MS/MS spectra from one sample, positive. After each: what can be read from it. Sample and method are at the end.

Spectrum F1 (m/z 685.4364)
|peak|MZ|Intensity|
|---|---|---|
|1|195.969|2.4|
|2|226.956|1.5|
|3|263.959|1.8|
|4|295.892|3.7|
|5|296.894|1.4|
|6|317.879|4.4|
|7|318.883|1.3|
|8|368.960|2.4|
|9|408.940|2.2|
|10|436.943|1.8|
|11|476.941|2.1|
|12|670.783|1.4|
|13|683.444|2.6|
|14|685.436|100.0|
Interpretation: The ion is C42H63NaO4P+. This ion alone may not settle the call. RT = 11.8 min

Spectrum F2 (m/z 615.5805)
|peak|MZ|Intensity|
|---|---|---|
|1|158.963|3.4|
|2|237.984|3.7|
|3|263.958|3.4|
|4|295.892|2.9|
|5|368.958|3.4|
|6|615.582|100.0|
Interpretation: The ion is C38H76N2NaO2+. This ion alone may not settle the call. RT = 11.9 min

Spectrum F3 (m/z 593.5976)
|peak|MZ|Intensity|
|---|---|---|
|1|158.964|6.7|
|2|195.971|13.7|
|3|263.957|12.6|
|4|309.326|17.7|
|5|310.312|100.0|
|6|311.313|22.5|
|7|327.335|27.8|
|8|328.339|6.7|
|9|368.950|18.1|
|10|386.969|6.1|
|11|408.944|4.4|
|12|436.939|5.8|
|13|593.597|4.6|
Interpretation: Likely CCCCCCCCCCCCCCCCCC(=O)NCCNC(=O)CCCCCCCCCCCCCCCCC or a close isomer (C38H76N2O2, [M+H]+). Likely class: Fatty Acyls. RT = 12.0 min.
Candidates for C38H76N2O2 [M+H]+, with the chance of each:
- CCCCCCCCCCCCCCCCCC(=O)NCCNC(=O)CCCCCCCCCCCCCCCCC 0.74
- something else 0.26
Peaks:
- m/z 593.597 precursor
- m/z 327.335 C20H43N2O+
- m/z 310.312 C20H40NO+
- m/z 309.326 C20H41N2+

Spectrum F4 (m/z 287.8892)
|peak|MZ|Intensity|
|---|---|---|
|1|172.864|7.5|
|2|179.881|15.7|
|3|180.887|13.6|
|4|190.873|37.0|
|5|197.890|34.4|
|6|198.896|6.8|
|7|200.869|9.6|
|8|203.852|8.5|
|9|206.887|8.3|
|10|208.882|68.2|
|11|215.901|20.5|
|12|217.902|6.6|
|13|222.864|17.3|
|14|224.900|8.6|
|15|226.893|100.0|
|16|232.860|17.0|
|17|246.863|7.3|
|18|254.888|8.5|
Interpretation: Likely inorganic or metal-containing ion. RT = 13.3 min

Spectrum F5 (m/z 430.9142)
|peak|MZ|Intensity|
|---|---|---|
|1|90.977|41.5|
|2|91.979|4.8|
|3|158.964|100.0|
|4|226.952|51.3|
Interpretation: Likely inorganic or metal-containing ion. RT = 13.2 min

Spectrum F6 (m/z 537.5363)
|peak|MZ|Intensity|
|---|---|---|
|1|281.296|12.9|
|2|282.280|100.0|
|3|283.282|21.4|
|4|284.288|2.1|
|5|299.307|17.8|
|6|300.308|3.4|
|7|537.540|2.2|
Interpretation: [M+H]+ of C34H68N2O2; a weak lead is N-[2-(hexadecanoylamino)ethyl]hexadecanamide, CCCCCCCCCCCCCCCC(=O)NCCNC(=O)CCCCCCCCCCCCCCC or something close to it. Likely class: Fatty Acyls. RT = 12.0 min.
Candidates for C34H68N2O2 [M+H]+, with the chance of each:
- N-[2-(hexadecanoylamino)ethyl]hexadecanamide, CCCCCCCCCCCCCCCC(=O)NCCNC(=O)CCCCCCCCCCCCCCC 0.68
- something else 0.32
Peaks:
- m/z 537.540 precursor
- m/z 299.307 C18H39N2O+
- m/z 282.280 C18H36NO+
- m/z 281.296 C18H37N2+

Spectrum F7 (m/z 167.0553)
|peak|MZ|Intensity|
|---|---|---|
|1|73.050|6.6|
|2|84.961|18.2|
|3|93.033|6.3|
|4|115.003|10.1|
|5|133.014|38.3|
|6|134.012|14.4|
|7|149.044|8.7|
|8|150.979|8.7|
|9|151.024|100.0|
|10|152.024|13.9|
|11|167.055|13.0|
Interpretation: Tentative composition C5H11O6+. This spectrum alone may not be enough to confirm it. RT = 0.4 min.
Candidates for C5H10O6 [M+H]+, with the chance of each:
- Xylonic acid, O=C(O)C(O)C(O)C(O)CO 0.22
- Xylan,Birch, OC1OC(O)C(O)C(O)C1O 0.03
- something else 0.75
Peaks:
- m/z 167.055 precursor
- m/z 151.024 C4H7O6+
- m/z 149.044 C5H9O5+
- m/z 133.014 C4H5O5+
- m/z 115.003 C4H3O4+

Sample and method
MS platform: maXis
Run details: method: C18 reverse phase UHPLC, maXis Impact HD, ESI positive; run type: blank
Data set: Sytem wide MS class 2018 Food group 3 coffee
Keywords: coffee, food, GFOP
